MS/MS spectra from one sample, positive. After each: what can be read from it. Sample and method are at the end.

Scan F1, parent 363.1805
[363.1792,100] <C20H27O6+ precursor>; [149.0238,67] <C8H5O3+>; [345.1703,39] <C20H25O5+ (H2O lost)>; [299.1639,23] <C19H23O3+ (CH2O2 + H2O lost)>; [317.1748,19] <C19H25O4+ (CH2O2 lost)>;
[327.1595,18] <C20H23O4+ (2 H2O lost)>; [271.1682,17]; [345.1323,13]; [281.1533,12] <C19H21O2+ (CH6O4 lost)>; [159.1170,12] <C12H15+>;
[157.1014,12] <C12H13+>; [299.1303,9]; [317.1412,7]; [229.1226,6] <C15H17O2+>; [257.1534,6] <C17H21O2+>;
[83.0494,6] <C5H7O+>; [197.1322,6] <C15H17+>; [253.1595,6] <C18H21O+>
Result: Ion C20H27O6+, likely [M+H]+ of C20H26O6; structure open. A better scan would help confirm this. Eluted at 6.3 min.

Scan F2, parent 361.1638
[361.1636,100] <C20H25O6+ precursor>; [343.1549,18] <C20H23O5+ (H2O lost)>; [325.1443,8] <C20H21O4+ (2 H2O lost)>; [343.1922,8]; [297.1476,5];
[315.1588,5] <C19H23O4+ (CH2O2 lost)>; [173.0974,4] <C12H13O+>; [269.1554,4]; [343.1185,4]; [255.1384,4] <C17H19O2+>;
[315.1943,3]; [93.0699,3] <C7H9+>; [237.1285,3] <C17H17O+>; [317.1741,3] <C19H25O4+ (CO2 lost)>; [187.1120,3] <C13H15O+>;
[315.1256,3]; [83.0495,3] <C5H7O+>; [173.1326,3] <C13H17+>
Result: Best ion formula, uncertain: C20H25O6+. Eluted at 6.3 min.

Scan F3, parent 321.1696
[321.1687,100] <C18H25O5+ precursor>; [303.1593,47] <C18H23O4+ (H2O lost)>; [257.1551,25] <C17H21O2+ (CH2O2 + H2O lost)>; [303.1219,19]; [275.1647,19] <C17H23O3+ (CH2O2 lost)>;
[145.1015,16] <C11H13+>; [285.1494,16] <C18H21O3+ (2 H2O lost)>; [261.1483,13] <C16H21O3+ (C2H4O2 lost)>; [173.1322,12] <C13H17+>; [243.1382,11] <C16H19O2+ (C2H6O3 lost)>;
[201.1283,7] <C14H17O+>; [157.1015,7] <C12H13+>; [81.0703,6] <C6H9+>; [201.0915,6] <C13H13O2+>; [133.1012,6] <C10H13+>;
[239.1442,6] <C17H19O+ (CH6O4 lost)>; [173.0968,6] <C12H13O+>; [229.1594,6] <C16H21O+ (C2H4O4 lost)>
Result: Ion C18H25O5+, likely [M+H]+ of C18H24O5; structure open. Eluted at 6.3 min.

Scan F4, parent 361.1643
[361.1633,100] <C20H25O6+ precursor>; [343.1554,15] <C20H23O5+ (H2O lost)>; [297.1469,9]; [315.1594,9] <C19H23O4+ (CH2O2 lost)>; [343.1923,5];
[269.1551,5] <C18H21O2+ (C2H4O4 lost)>; [251.1436,5] <C18H19O+>; [171.1174,4] <C13H15+>; [185.0969,4] <C13H13O+>; [297.1842,4];
[325.1440,4] <C20H21O4+ (2 H2O lost)>; [215.1077,3] <C14H15O2+>; [199.1117,3] <C14H15O+>; [107.0856,3] <C8H11+>; [227.1083,3];
[287.1626,3]; [175.0751,3] <C11H11O2+>; [133.1013,2] <C10H13+>
Result: Ion C20H25O6+, likely [M+H]+ of C20H24O6; structure open. Eluted at 6.4 min.
Structure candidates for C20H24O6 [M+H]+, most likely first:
  Quassinol, CC1=C(O)C2OC3(O)C(=O)CC(C)C4CC5OC(=O)C=C1C5(C)C2C43C (19%)
  Sculponeatin C, C=C1C(=O)C23CC1CC(O)C2C1(COC3=O)C2CCC3(C)COC(O2)C31 (5%)
  not listed (76%)

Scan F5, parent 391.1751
[149.0236,100] <C8H5O3+>; [391.1694,34]; [373.1649,11] <C21H25O6+ (H2O lost)>; [167.0344,11] <C8H7O4+>; [327.1584,7] <C20H23O4+ (CH2O2 + H2O lost)>;
[327.1946,4]; [121.0648,4]; [309.1496,3]
Result: Ion C21H27O7+, likely [M+H]+ of C21H26O7; structure open. A better scan would help confirm this. Eluted at 6.7 min.

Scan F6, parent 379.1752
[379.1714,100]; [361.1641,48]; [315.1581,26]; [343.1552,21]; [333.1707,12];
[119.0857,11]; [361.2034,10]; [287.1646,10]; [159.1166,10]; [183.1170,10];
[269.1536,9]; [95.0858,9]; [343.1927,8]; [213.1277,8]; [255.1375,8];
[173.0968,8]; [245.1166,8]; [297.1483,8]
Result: Mass differences fit H2O to 361.1641, 2 H2O to 343.1552, CH2O2 to 333.1707. By mass alone: 159.1166 C12H15+, 119.0857 C9H11+, 95.0858 C7H11+. Eluted at 6.7 min.

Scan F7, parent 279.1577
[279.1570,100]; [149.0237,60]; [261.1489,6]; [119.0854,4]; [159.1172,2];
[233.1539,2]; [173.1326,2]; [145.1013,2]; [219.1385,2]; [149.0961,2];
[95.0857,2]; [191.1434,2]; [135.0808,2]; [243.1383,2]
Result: By mass alone: 119.0854 C9H11+. Formula candidates: C10H24N4O3P+ 0.44. Eluted at 7.0 min.

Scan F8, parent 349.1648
[349.1632,100] <C19H25O6+ precursor>; [331.1906,37]; [303.1593,32] <C18H23O4+ (CH2O2 lost)>; [331.1540,31] <C19H23O5+ (H2O lost)>; [285.1493,29] <C18H21O3+ (CH2O2 + H2O lost)>;
[313.1799,26]; [257.1535,26] <C17H21O2+ (C2H4O4 lost)>; [285.1843,23]; [313.1441,21] <C19H21O4+ (2 H2O lost)>; [159.1175,14] <C12H15+>;
[289.1425,12]; [239.1444,12] <C17H19O+>; [271.1698,12] <C18H23O2+ (CH2O4 lost)>; [157.1015,11] <C12H13+>; [285.1208,11];
[303.1942,10]; [243.1378,10] <C16H19O2+>; [121.1013,9] <C9H13+>
Result: Ion C19H25O6+, likely [M+H]+ of C19H24O6; structure open. Eluted at 7.1 min.

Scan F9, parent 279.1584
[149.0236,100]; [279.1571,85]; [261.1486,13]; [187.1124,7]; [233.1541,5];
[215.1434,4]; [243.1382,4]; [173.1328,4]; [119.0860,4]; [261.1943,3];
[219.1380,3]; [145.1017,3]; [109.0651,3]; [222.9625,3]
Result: Mass differences fit H2O to 261.1486. Formula candidates: C16H23O4+ 0.89. Assuming C16H23O4+: assigned ions: 261.1486 C16H21O3+, 243.1382 C16H19O2+, 233.1541 C15H21O2+, 215.1434 C15H19O+, 187.1124 C13H15O+, 149.0236 C8H5O3+. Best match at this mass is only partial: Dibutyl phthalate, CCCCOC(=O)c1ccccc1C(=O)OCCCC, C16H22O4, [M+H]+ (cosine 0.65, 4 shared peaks). Eluted at 7.1 min.

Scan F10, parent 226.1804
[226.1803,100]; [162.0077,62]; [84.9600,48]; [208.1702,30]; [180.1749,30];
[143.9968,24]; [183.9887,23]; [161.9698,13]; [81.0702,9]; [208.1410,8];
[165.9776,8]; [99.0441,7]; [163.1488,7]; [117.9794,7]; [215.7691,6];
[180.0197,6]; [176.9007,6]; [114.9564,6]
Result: Best ion formula, uncertain: C13H24NO2+. Much of the strong signal is not assigned to this ion. Eluted at 7.5 min.

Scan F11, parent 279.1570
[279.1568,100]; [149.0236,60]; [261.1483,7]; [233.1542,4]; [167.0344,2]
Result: Formula candidates: C14H24NaO4+ 0.17. Eluted at 7.5 min.

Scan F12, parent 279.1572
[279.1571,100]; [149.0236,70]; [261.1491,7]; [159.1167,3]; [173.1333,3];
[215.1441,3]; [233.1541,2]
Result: Formula candidates: C10H24N4O3P+ 0.26; C14H24NaO4+ 0.11. Eluted at 7.7 min.

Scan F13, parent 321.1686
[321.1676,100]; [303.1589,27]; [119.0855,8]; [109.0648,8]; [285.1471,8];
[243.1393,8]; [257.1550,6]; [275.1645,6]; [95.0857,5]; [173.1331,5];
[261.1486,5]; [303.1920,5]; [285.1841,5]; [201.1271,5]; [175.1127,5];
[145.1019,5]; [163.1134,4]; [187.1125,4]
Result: Mass differences fit H2O to 303.1589, 2 H2O to 285.1471, CH2O2 to 275.1645, C2H4O2 to 261.1486. Formula candidates: C18H25O5+ 0.90. The first would be C18H24O5 as [M+H]+. Assuming C18H25O5+: fragments: 303.1589 C18H23O4+, 275.1645 C17H23O3+, 261.1486 C16H21O3+, 257.1550 C17H21O2+, 243.1393 C16H19O2+, 201.1271 C14H17O+, 187.1125 C13H15O+, 175.1127 C12H15O+, 173.1331 C13H17+, 145.1019 C11H13+, 119.0855 C9H11+, 109.0648 C7H9O+, 95.0857 C7H11+. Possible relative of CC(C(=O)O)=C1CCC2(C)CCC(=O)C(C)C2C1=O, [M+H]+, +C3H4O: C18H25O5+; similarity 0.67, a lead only. Eluted at 7.7 min.

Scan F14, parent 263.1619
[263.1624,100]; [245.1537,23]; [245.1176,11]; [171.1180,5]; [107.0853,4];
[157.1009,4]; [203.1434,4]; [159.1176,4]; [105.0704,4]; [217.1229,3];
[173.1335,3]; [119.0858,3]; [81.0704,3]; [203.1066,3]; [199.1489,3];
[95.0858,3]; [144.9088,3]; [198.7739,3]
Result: The ion is C14H24NaO3+. This ion alone may not settle the call. Eluted at 7.9 min.

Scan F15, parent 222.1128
[181.1225,100]; [222.1128,86] <C12H16NO3+ precursor>; [178.1229,34] <C11H16NO+ (CO2 lost)>; [119.0495,34] <C8H7O+>; [163.0394,21] <C9H7O3+ (C3H9N lost)>;
[135.0444,11] <C8H7O2+ (C4H9NO lost)>; [91.0543,9] <C7H7+>; [135.1169,8] <C10H15+ (C2HNO3 lost)>; [163.1124,3]; [87.0444,3]
Result: The ion is C12H16NO3+. Eluted at 7.9 min.

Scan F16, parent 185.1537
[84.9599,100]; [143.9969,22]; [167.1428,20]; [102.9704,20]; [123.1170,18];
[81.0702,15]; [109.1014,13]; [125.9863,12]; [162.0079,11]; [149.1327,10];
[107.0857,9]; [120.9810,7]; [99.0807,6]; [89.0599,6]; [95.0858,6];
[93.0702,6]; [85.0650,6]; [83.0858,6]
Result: Ion C11H21O2+, likely [M+H]+ of C11H20O2; structure open. Much of the strong signal is not assigned to this ion. Eluted at 7.9 min.

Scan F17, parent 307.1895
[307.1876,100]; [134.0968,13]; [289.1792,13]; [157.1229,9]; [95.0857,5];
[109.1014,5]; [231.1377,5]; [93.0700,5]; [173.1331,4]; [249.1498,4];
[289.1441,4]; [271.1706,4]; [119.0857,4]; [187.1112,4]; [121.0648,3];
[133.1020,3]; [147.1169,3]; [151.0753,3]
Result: Mass differences fit H2O to 289.1792. By mass alone: 173.1331 C13H17+, 157.1229 C9H17O2+, 147.1169 C11H15+, 134.0968 C9H12N+, 133.1020 C10H13+, 121.0648 C8H9O+, 119.0857 C9H11+, 109.1014 C8H13+, 95.0857 C7H11+, 93.0700 C7H9+. Eluted at 7.9 min.

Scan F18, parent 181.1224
[181.1225,100] <C11H17O2+ precursor>; [135.1169,14] <C10H15+ (CH2O2 lost)>; [121.1013,10] <C9H13+ (C2H4O2 lost)>; [140.0688,9]; [163.1121,8] <C11H15O+ (H2O lost)>;
[107.0855,6] <C8H11+ (C3H6O2 lost)>; [116.9718,5]; [125.0599,4] <C7H9O2+ (C4H8 lost)>; [135.0806,4] <C9H11O+ (C2H6O lost)>; [93.0698,4] <C7H9+ (C4H8O2 lost)>;
[95.0858,3] <C7H11+ (C4H6O2 lost)>; [123.0805,2] <C8H11O+ (C3H6O lost)>; [163.1487,2]; [145.1013,2] <C11H13+ (2 H2O lost)>; [97.9914,2];
[123.1168,2] <C9H15+ (C2H2O2 lost)>; [84.9600,2]; [139.0753,2] <C8H11O2+ (C3H6 lost)>
Result: [M+H]+ of C11H16O2, probably Dihydroactinidiolide, CC1(C)CCCC2(C)OC(=O)C=C12. Eluted at 7.9 min.
Structure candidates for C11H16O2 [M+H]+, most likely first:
  Dihydroactinidiolide, CC1(C)CCCC2(C)OC(=O)C=C12 (84%)
  not listed (16%)

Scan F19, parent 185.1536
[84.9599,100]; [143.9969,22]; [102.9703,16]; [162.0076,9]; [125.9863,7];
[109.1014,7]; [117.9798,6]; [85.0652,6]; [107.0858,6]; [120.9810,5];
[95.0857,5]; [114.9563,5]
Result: Ion C11H21O2+, likely [M+H]+ of C11H20O2; structure open. Much of the strong signal is not assigned to this ion. Eluted at 8.0 min.

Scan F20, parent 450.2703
[227.1281,100] <C12H19O4+>; [415.2345,74] <C21H35O8+ (H2O + NH3 lost)>; [245.1385,47] <C12H21O5+>; [189.1123,43] <C9H17O4+>; [125.0961,35] <C8H13O+>;
[397.2231,31] <C21H33O7+ (2 H2O + NH3 lost)>; [97.1014,30] <C7H13+>; [171.1018,14] <C9H15O3+>; [135.0803,8] <C9H11O+>; [153.0913,6] <C9H13O2+>;
[83.0856,6] <C6H11+>; [107.0855,5] <C8H11+>; [369.2086,4]; [280.1760,4]; [200.1057,4];
[270.9886,4]; [267.0995,3]; [292.3421,3]
Result: Best ion formula, uncertain: C21H40NO9+. Eluted at 8.1 min.

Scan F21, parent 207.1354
[207.1361,100] <C11H20NaO2+ precursor>; [151.0870,12]; [147.1172,10] <C11H15+ (H5NaO2 lost)>; [119.0855,9] <C9H11+ (C2H9NaO2 lost)>; [189.1273,5];
[133.1015,5] <C10H13+ (CH7NaO2 lost)>; [115.9641,4]; [149.0967,4]; [189.0925,4]; [161.1320,4];
[123.0807,4] <C8H11O+ (C3H9NaO lost)>; [107.0856,4] <C8H11+>; [95.0853,3] <C7H11+>; [91.0539,3] <C7H7+>; [105.0701,3] <C8H9+>;
[81.0704,3] <C6H9+>; [191.9894,3]; [121.1019,3] <C9H13+ (C2H7NaO2 lost)>
Result: Ion C11H20NaO2+, likely [M+Na]+ of C11H20O2; structure open. This ion alone may not settle the call. Eluted at 8.2 min.

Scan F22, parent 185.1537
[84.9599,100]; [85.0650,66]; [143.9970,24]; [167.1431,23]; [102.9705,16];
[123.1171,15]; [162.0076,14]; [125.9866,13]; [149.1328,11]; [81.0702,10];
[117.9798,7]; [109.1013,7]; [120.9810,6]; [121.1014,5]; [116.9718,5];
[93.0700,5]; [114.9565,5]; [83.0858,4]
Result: The ion is C11H21O2+. Possibly formed in the source. Much of the strong signal is not assigned to this ion. Eluted at 8.2 min.

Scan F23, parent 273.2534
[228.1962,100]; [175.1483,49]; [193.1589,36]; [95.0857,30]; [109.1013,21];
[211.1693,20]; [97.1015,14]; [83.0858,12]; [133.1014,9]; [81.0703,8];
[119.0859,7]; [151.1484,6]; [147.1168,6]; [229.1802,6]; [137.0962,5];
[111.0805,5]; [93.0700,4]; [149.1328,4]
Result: Mass differences fit C2H7N to 228.1962. By mass alone: 109.1013 C8H13+, 97.1015 C7H13+, 95.0857 C7H11+, 83.0858 C6H11+. Formula candidates: C15H33N2O2+ 0.09. Eluted at 8.2 min.

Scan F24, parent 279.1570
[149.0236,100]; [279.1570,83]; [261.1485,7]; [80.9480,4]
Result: Best ion formula, uncertain: C14H24NaO4+. This ion alone may not settle the call. Eluted at 8.2 min.

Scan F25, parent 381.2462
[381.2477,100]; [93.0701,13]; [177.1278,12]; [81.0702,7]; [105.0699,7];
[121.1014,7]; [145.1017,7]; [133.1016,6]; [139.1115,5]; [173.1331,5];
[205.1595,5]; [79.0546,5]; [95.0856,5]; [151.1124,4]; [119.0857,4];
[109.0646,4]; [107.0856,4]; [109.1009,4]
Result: By mass alone: 173.1331 C13H17+, 151.1124 C10H15O+, 145.1017 C11H13+, 133.1016 C10H13+, 121.1014 C9H13+, 119.0857 C9H11+, 109.1009 C8H13+, 107.0856 C8H11+, 105.0699 C8H9+, 95.0856 C7H11+, 93.0701 C7H9+, 81.0702 C6H9+, 79.0546 C6H7+. Formula candidates: C22H37O3S+ 0.49. Eluted at 8.2 min.

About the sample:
Source given for the study: environmental samples
Acquired on: Q-Exactive
Study design: Non-targeted LC-MS/MS of dissolved organic matter extracts from seawater at a pier. Runs appear to cover different sample volumes or extraction amounts (100, 500, 1000, 1L1g) with five replicates each plus blanks.
Preparation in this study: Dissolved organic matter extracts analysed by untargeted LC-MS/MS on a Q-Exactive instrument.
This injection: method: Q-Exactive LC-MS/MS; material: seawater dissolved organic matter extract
Data set: DOM Scripps Pier - 02162016
Accession: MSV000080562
